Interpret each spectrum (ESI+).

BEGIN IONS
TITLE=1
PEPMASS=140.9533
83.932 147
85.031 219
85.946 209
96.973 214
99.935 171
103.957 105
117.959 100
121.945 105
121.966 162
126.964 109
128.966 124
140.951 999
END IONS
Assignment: Reads as inorganic or metal-containing ion. RT = 11.2 min

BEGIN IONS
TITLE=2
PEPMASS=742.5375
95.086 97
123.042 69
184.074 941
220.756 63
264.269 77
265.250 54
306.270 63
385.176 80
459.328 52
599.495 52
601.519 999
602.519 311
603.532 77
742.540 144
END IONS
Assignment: The ion is C41H77NO8P+. RT = 11.7 min

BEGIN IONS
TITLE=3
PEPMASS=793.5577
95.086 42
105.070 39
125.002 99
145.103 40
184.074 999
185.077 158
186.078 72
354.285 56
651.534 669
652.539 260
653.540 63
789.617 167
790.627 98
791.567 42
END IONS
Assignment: Ion formula probably C45H79NO8P+. The selected precursor is its M+1 isotope peak. RT = 12.4 min

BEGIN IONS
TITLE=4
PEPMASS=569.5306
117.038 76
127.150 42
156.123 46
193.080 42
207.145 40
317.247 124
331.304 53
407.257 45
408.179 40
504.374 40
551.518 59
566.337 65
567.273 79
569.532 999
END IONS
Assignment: Not annotated. RT = 10.8 min

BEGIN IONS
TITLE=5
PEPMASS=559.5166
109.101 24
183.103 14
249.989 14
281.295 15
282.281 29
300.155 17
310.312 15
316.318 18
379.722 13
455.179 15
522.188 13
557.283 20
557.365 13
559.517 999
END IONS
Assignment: The ion is C34H68N2NaO2+. Another ion of the same compound would help confirm this. RT = 12.4 min

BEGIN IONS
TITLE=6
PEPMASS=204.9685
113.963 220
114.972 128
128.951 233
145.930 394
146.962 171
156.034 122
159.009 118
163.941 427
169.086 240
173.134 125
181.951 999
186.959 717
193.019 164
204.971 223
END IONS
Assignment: Reads as inorganic or metal-containing ion. RT = 14.3 min

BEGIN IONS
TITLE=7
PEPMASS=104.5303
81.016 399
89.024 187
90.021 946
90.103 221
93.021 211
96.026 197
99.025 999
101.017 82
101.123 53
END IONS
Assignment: Unassigned. RT = 13.7 min

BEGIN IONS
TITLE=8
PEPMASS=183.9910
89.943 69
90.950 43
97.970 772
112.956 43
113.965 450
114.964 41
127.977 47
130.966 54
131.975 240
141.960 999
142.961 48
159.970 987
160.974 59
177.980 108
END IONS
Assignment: Reads as inorganic or metal-containing ion. RT = 14.7 min

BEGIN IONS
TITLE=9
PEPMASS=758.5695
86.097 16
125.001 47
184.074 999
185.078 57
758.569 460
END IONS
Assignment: A weak lead: PC 34:2, C42H80NO8P, [M+H]+. RT = 12.8 min.
Peak formulas, by exact mass: 125.001 C2H6O4P+ | 184.074 C5H15NO4P+ | 758.569 C42H81NO8P+ (precursor)

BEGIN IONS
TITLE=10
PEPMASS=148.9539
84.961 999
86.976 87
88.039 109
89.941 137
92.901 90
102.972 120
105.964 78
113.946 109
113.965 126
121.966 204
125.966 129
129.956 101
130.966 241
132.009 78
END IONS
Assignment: Reads as inorganic or metal-containing ion. RT = 14.9 min

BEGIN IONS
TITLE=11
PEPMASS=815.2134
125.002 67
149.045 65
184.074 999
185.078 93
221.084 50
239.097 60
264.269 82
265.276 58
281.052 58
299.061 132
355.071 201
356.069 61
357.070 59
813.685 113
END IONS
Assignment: Reads as siloxane background ion. This scan alone may not settle the call. RT = 12.7 min

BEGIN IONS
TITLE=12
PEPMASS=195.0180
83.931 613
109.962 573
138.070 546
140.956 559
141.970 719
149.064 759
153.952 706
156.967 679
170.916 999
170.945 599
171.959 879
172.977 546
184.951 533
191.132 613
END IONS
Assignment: Reads as inorganic or metal-containing ion. RT = 14.6 min

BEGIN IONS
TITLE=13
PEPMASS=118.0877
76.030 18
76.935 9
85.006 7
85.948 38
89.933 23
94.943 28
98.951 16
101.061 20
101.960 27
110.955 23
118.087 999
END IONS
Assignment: Precursor loses NH3 to 101.061. RT = 11.3 min

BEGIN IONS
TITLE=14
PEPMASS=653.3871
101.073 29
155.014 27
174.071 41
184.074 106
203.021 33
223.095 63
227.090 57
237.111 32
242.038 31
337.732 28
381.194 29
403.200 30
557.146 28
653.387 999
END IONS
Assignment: Not annotated. RT = 12.6 min

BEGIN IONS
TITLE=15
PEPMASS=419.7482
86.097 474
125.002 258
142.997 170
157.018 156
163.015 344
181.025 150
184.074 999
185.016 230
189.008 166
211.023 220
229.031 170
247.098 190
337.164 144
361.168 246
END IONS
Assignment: Unassigned. RT = 12.3 min

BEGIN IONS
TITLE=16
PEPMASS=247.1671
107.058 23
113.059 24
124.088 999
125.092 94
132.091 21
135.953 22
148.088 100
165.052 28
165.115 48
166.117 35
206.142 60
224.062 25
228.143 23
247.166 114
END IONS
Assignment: The ion is C12H19N6+. This scan alone may not settle the call. RT = 13.1 min.
Peak formulas, by exact mass: 124.088 C6H10N3+ (loss of C6H9N3) | 148.088 C8H10N3+ (loss of C4H9N3) | 165.115 C8H13N4+ (loss of C4H6N2) | 206.142 C10H16N5+ (loss of C2H3N) | 247.166 C12H19N6+ (precursor)

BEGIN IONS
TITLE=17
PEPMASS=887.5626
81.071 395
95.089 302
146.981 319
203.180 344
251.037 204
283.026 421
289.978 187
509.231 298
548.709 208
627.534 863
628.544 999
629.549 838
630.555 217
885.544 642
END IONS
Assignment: A weak lead: PI 38:4, C47H83O13P, [M+H]+. RT = 11.3 min

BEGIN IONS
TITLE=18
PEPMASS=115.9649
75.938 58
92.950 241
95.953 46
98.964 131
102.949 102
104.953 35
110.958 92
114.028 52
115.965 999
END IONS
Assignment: Reads as inorganic or metal-containing ion. RT = 12.5 min

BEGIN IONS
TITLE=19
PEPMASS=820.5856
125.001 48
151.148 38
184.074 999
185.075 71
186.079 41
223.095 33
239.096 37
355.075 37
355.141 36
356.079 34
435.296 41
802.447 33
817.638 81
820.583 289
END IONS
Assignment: Ion C47H83NO8P+, likely [M+H]+ of C47H82NO8P; structure open. Likely class: Glycerophospholipids. RT = 12.9 min.
Peak formulas, by exact mass: 125.001 C2H6O4P+ | 184.074 C5H15NO4P+ | 820.583 C47H83NO8P+ (precursor)

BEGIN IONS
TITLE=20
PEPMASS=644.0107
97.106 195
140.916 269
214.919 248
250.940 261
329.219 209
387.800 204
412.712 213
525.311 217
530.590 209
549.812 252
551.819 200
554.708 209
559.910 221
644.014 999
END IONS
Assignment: Reads as inorganic or metal-containing ion. RT = 13.6 min

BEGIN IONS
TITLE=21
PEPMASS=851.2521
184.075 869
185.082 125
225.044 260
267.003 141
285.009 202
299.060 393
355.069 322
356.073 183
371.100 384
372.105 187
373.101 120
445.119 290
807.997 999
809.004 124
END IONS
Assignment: Reads as siloxane background ion. RT = 12.8 min

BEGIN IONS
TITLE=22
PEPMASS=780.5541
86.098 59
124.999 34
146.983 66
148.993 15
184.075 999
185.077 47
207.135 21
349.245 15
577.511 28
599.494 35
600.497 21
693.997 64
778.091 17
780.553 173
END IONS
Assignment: Lipid PC 36:5 (C44H78NO8P, [M+H]+); chains and positions are not fixed. This scan alone may not settle the call. RT = 11.2 min.
Peak formulas, by exact mass: 184.075 C5H15NO4P+ | 780.553 C44H79NO8P+ (precursor)

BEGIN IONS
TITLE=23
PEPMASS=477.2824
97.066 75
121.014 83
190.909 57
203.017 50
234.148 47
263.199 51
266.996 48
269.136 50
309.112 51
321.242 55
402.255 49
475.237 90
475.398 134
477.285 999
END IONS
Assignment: Not annotated. RT = 12.8 min

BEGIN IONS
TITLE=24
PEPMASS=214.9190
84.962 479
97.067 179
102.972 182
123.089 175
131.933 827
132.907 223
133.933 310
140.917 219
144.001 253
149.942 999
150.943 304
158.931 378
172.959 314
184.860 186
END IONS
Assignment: Reads as inorganic or metal-containing ion. RT = 13.6 min

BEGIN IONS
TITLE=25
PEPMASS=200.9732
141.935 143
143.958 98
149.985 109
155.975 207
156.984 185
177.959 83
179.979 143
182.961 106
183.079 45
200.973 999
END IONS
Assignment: Reads as inorganic or metal-containing ion. RT = 11.8 min

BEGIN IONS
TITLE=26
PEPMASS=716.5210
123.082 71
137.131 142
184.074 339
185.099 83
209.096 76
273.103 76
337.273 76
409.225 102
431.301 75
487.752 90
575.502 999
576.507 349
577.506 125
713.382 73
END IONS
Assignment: The ion is C39H75NO8P+. RT = 11.4 min

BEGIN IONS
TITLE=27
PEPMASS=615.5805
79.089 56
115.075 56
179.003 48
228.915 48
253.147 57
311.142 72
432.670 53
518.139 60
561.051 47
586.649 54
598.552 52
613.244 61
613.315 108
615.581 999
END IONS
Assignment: Ion formula probably C38H76N2NaO2+. Another ion of the same compound would help confirm this. RT = 13.0 min

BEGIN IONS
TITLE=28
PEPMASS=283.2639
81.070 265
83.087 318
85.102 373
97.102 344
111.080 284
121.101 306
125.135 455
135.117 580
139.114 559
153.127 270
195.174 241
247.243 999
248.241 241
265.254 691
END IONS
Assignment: The ion is C18H35O2+. RT = 11.0 min

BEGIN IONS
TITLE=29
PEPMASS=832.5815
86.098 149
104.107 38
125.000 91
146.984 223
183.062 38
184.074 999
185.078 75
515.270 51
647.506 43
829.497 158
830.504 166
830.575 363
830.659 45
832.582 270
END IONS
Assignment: Likely the lipid PC 40:7 (C48H82NO8P, [M+H]+). RT = 12.6 min.
Peak formulas, by exact mass: 125.000 C2H6O4P+ | 146.984 C4H4O4P+ | 184.074 C5H15NO4P+ | 832.582 C48H83NO8P+ (precursor)

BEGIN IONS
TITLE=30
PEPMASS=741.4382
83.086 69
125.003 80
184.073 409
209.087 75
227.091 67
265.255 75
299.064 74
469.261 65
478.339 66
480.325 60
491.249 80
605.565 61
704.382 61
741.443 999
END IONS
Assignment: No confident match or formula. RT = 12.4 min

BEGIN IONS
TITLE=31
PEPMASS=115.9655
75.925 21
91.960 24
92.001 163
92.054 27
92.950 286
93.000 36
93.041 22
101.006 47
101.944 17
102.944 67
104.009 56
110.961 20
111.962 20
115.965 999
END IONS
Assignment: Reads as inorganic or metal-containing ion. RT = 13.2 min

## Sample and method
Organism or sample type: Mus musculus
MS platform: maXis 4G
Sample: setting: specific-pathogen-free; dose: 10x dilution; material: portal vein blood plasma; extract: methanol
Title: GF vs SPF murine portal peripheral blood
